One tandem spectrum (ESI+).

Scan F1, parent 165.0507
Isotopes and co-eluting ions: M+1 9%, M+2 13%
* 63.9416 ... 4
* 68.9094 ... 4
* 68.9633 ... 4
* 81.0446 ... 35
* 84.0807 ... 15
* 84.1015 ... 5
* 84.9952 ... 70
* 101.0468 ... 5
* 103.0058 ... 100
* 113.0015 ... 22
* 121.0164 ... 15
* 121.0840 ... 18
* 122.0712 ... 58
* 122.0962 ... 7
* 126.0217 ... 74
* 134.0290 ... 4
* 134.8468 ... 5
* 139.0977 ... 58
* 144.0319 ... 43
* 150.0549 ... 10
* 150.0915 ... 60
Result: Likely magnesium adduct ion: MgC6H9N2O2+. This scan alone may not settle the call. Elutes at 18.2 min. CE 40.

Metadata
Organism or sample type: Mus musculus
Mass spectrometer: Thermo Q Exactive Orbitrap
Study design: Mouse embryonic stem cell derived eye organoids were analysed by LC-MS/MS without isotopic labeling to document the natural abundance of isotopic carbons in metabolites. Three biologically independent samples were collected with no treatment.
Preparation in this study: Organoids washed in PBS, flash-frozen; extracted with 80% methanol and freeze-thaw, speedvac dried, resuspended in 80% acetonitrile; HILIC (XBridge BEH Amide) Q Exactive Orbitrap, polarity switching, m/z 60-900, data-dependent MS2.
Strain: Rx-GFP knock-in EB5 embryonic stem cell line
Genotype: wild type
Treatment: none (no isotopic labeling)
Extract: 80% methanol
Material: embryonic stem cell derived eye organoids
Dataset: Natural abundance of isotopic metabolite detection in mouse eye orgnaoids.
